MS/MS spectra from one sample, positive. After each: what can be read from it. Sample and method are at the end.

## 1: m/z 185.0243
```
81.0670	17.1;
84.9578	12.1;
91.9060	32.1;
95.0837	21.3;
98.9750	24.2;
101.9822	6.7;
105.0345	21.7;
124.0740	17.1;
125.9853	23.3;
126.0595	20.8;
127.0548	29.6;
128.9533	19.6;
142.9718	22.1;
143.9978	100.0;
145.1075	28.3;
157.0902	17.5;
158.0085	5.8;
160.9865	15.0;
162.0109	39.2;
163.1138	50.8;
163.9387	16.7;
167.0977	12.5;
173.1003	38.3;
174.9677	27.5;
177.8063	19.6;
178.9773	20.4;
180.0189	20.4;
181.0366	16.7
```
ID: Not annotated. Retention 2.7 min.

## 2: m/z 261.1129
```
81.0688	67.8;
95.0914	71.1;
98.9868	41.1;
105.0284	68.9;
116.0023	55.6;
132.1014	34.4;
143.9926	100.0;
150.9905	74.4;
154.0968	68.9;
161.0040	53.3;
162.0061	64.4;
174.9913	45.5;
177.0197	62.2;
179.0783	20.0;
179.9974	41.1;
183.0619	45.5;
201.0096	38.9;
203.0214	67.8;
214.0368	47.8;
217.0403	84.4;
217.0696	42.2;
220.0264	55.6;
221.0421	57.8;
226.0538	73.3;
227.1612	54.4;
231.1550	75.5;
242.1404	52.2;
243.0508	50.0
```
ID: Ion formula probably C13H18NaO4+. This ion alone may not settle the call. Some main peaks are unassigned, so the spectrum may be mixed. Retention 2.3 min.

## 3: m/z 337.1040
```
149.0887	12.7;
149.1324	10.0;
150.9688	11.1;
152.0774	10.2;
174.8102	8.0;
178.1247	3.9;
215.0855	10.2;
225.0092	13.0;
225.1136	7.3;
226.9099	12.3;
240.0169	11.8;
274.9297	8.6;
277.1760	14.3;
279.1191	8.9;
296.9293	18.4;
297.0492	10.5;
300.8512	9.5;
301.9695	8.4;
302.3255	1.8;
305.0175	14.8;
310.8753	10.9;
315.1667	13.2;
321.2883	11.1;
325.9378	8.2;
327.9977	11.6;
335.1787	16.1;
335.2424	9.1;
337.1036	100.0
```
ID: Ion formula probably C18H18NaO5+. This ion alone may not settle the call. Some main peaks are unassigned, so the spectrum may be mixed. Retention 5.5 min.

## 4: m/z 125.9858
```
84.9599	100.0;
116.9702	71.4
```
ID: Likely inorganic or metal-containing ion. Retention 4.4 min.

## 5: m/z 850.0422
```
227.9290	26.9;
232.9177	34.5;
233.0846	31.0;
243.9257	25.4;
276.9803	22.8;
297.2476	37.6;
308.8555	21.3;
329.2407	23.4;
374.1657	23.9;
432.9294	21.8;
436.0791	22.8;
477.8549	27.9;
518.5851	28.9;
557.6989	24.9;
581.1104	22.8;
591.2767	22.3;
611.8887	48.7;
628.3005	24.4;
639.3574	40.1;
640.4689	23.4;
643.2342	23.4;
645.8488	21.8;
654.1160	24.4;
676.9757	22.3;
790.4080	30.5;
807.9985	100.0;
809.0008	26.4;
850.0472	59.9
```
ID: Neutral losses: C3H6 to 807.9985. Retention 5.1 min.

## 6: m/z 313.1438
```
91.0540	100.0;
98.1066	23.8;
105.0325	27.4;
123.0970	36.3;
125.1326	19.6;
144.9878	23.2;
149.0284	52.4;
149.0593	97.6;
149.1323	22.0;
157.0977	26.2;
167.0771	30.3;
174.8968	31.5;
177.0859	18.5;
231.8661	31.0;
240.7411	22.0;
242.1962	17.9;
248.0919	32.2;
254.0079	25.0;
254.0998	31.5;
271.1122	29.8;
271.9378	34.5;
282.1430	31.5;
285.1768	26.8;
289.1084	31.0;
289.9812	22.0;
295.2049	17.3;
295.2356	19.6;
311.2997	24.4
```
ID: Ion formula probably C19H21O4+. Some main peaks are unassigned, so the spectrum may be mixed. Retention 6.4 min.

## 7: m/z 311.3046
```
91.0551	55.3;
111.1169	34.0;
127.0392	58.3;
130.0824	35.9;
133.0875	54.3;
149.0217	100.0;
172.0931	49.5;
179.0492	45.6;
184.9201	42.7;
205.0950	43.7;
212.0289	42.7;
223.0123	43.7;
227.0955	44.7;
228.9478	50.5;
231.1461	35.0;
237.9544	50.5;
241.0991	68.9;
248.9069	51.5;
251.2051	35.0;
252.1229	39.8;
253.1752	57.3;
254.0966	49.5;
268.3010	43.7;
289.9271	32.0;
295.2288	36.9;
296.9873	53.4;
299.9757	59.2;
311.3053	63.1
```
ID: Small ions: 111.1169 C8H15+, 91.0551 C7H7+. Often a marker: 91.0551 (benzyl or tropylium); isomers are possible. Retention 6.4 min.

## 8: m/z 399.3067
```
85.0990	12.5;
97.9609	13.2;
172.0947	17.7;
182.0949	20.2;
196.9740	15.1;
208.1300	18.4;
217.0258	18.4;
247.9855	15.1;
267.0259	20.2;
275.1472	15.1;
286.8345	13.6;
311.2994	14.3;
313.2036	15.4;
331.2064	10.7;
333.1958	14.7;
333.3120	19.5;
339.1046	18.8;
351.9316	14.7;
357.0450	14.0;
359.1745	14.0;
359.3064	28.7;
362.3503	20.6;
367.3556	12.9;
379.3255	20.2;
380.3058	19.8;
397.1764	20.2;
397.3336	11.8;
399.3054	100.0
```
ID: Ion formula probably C21H44NaO5+. This ion alone may not settle the call. Some main peaks are unassigned, so the spectrum may be mixed. Retention 7.2 min.

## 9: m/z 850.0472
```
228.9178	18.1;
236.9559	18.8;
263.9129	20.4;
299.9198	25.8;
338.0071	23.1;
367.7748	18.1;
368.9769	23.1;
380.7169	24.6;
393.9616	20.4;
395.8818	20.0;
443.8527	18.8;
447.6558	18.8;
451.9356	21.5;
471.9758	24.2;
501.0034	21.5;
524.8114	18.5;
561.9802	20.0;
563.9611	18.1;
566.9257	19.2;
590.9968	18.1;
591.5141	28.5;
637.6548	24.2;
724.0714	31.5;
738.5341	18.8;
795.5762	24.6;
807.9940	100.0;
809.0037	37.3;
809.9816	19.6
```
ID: Neutral losses: C3H6 to 807.9940. Retention 2.8 min.

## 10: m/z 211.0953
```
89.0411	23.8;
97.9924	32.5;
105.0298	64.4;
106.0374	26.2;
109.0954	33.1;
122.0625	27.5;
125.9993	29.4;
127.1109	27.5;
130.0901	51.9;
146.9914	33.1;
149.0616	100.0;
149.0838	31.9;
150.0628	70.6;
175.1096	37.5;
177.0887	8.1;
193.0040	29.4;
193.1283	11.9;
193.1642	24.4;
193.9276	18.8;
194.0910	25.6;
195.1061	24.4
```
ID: Ion formula probably C11H15O4+. A better scan would help confirm this. Some main peaks are unassigned, so the spectrum may be mixed. Retention 6.2 min.

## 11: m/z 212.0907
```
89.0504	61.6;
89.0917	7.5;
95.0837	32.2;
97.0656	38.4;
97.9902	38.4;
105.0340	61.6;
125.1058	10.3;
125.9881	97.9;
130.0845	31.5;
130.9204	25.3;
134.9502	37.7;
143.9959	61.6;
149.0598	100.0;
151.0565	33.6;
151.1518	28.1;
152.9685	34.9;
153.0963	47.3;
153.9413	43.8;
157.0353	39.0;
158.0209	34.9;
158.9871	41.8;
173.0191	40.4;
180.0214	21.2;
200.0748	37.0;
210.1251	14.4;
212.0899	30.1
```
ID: Ion formula probably C8H15NNaO4+. This ion alone may not settle the call. Some main peaks are unassigned, so the spectrum may be mixed. Retention 5.2 min.

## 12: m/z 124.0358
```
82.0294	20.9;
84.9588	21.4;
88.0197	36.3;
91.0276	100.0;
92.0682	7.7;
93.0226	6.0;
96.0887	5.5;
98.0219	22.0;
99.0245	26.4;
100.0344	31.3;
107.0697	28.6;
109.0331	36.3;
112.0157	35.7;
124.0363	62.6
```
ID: No annotation. Retention 4.0 min.

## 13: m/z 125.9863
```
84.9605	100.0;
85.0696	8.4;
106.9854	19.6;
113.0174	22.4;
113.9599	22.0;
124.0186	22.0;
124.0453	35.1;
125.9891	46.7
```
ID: Likely inorganic or metal-containing ion. A better scan would help confirm this. Retention 3.9 min.

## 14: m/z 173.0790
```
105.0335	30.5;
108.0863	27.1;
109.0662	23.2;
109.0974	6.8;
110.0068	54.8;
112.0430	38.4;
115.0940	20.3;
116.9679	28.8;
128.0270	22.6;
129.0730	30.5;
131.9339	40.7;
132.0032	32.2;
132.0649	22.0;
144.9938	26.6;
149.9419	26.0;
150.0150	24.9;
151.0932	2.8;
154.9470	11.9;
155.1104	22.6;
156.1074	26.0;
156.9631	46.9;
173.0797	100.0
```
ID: Small ions: 132.0649 C5H10NO3+. Retention 2.3 min.

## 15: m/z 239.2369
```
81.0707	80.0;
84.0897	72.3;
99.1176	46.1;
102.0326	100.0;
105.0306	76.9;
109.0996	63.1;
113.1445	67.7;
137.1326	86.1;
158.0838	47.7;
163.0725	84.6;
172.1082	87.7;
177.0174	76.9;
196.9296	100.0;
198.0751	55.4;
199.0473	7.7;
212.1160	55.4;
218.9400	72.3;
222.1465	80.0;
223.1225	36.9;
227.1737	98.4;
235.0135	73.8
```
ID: Small ions: 137.1326 C10H17+, 99.1176 C7H15+, 81.0707 C6H9+. Retention 6.9 min.

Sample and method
Species: Homo sapiens
Instrument: maXis (Bruker Daltonics maXis series)
Preparation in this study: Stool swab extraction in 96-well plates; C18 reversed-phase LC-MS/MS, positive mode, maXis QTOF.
Sample metadata: material: human stool
Data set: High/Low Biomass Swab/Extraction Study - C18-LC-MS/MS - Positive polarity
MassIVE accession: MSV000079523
